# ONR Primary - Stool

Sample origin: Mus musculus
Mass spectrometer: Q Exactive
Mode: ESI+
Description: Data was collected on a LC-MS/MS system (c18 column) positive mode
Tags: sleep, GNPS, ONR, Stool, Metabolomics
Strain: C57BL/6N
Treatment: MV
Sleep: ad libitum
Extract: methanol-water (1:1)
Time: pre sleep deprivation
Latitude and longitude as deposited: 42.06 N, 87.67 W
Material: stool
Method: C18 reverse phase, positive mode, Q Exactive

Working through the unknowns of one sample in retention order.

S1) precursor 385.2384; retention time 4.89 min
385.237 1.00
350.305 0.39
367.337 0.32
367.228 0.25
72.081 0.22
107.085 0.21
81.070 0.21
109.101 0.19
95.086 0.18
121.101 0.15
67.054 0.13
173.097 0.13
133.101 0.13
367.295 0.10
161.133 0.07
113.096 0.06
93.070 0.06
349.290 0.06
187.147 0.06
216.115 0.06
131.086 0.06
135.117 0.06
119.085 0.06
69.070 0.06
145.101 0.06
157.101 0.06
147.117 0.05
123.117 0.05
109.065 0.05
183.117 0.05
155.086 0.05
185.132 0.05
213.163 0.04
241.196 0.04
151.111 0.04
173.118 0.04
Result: The ion is C24H33O4+. Likely class: Steroids and steroid derivatives. A better scan would help confirm this. Estimated probability 0.96.
Peak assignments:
- 385.237 = C24H33O4+ (precursor)
- 367.228 = C24H31O3+
- 241.196 = C18H25+
- 216.115 = C14H16O2+•
- 213.163 = C16H21+
- 187.147 = C14H19+
- 185.132 = C14H17+
- 183.117 = C14H15+
- 173.118 = C9H17O3+
- 173.097 = C12H13O+
- 161.133 = C12H17+
- 157.101 = C12H13+
- 155.086 = C12H11+
- 151.111 = C10H15O+
- 147.117 = C11H15+
- 145.101 = C11H13+
- 135.117 = C10H15+
- 133.101 = C10H13+
- 131.086 = C10H11+
- 123.117 = C9H15+
- 121.101 = C9H13+
- 119.085 = C9H11+
- 113.096 = C7H13O+
- 109.101 = C8H13+
- 109.065 = C7H9O+
- 107.085 = C8H11+
- 95.086 = C7H11+
- 93.070 = C7H9+
- 81.070 = C6H9+
- 69.070 = C5H9+
- 67.054 = C5H7+
Chance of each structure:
- 29% Dehydrocholic acid, CC(CCC(=O)O)C1CCC2C3C(=O)CC4CC(=O)CCC4(C)C3CC(=O)C12C as [M+H-H2O]+
- 4% CC(CCC(=O)O)C1CCC2C3C=CC4=CC(=O)C5OC5C4(C)C3CCC12C as [M+H]+
- 67% something else

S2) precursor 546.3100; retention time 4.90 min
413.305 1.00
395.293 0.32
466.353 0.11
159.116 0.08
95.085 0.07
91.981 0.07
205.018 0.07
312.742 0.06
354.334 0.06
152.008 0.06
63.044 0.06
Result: Best ion formula, uncertain: C27H48NO8S+.

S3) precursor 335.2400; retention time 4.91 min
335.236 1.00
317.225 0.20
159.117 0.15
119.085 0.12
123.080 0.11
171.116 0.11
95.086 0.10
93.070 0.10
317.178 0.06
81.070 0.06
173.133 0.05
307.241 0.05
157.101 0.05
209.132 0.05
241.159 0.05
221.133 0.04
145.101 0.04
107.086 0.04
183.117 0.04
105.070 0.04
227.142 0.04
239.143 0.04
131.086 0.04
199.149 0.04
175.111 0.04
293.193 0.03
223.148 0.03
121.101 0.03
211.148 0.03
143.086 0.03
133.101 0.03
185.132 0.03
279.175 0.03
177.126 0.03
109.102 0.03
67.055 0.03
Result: Mass differences fit C3H6 to 293.193. Small ions: 173.133 C13H17+, 159.117 C12H15+, 145.101 C11H13+, 133.101 C10H13+, 131.086 C10H11+, 123.080 C8H11O+, 121.101 C9H13+, 119.085 C9H11+, 109.102 C8H13+, 107.086 C8H11+, 105.070 C8H9+, 95.086 C7H11+, 93.070 C7H9+, 81.070 C6H9+, 67.055 C5H7+.

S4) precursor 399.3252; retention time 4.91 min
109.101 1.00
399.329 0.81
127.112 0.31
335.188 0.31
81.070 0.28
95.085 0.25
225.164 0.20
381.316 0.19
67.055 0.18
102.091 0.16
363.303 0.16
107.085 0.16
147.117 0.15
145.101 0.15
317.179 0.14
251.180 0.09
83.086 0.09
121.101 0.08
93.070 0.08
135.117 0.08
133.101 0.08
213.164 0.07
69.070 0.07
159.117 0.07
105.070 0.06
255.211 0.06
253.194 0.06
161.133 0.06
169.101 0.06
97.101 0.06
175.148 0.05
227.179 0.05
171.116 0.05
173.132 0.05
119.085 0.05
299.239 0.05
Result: Mass differences fit H2O to 381.316, 2 H2O to 363.303. Small ions: 169.101 C13H13+, 161.133 C12H17+, 159.117 C12H15+, 147.117 C11H15+, 145.101 C11H13+, 135.117 C10H15+, 133.101 C10H13+, 127.112 C8H15O+, 121.101 C9H13+, 109.101 C8H13+, 107.085 C8H11+, 105.070 C8H9+, 102.091 C5H12NO+, 97.101 C7H13+, 95.085 C7H11+, 93.070 C7H9+, 83.086 C6H11+, 81.070 C6H9+, 69.070 C5H9+, 67.055 C5H7+.

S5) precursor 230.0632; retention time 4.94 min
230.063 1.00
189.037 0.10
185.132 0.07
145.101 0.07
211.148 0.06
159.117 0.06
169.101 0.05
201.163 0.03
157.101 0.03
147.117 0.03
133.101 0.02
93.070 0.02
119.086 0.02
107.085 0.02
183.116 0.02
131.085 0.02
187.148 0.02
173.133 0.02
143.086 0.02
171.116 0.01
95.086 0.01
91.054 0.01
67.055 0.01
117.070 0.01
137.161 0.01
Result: Small ions: 143.086 C11H11+, 131.085 C10H11+, 117.070 C9H9+, 91.054 C7H7+.

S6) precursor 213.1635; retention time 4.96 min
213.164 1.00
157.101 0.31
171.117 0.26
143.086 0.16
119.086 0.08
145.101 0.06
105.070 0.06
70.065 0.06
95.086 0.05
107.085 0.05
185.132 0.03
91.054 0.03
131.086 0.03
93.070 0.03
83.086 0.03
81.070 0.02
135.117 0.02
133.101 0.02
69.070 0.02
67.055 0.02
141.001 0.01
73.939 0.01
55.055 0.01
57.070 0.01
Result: Mass differences fit C2H4 to 185.132, C3H6 to 171.117, C4H8 to 157.101, C5H8 to 145.101. Small ions: 171.117 C13H15+, 157.101 C12H13+, 145.101 C11H13+, 143.086 C11H11+, 135.117 C10H15+, 133.101 C10H13+, 131.086 C10H11+, 119.086 C9H11+, 107.085 C8H11+, 105.070 C8H9+, 95.086 C7H11+, 93.070 C7H9+, 91.054 C7H7+, 83.086 C6H11+, 81.070 C6H9+, 69.070 C5H9+.

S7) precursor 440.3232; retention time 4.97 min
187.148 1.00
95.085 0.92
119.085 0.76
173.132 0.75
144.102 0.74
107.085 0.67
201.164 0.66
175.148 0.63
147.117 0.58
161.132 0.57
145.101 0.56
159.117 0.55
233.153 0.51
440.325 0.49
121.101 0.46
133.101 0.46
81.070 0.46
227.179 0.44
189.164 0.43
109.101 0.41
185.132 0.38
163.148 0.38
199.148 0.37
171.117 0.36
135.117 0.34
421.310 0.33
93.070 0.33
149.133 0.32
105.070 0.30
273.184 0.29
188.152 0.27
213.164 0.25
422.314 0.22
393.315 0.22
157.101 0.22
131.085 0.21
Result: The ion is C29H43O3+. What was isolated is the M+1 isotope of that ion. Estimated probability 0.93.

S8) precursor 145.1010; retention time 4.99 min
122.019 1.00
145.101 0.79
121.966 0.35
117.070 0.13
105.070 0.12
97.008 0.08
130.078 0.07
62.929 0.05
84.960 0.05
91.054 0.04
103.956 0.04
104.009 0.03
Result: The ion is C11H13+. A better scan would help confirm this. Some main peaks are unassigned, so the spectrum may be mixed.
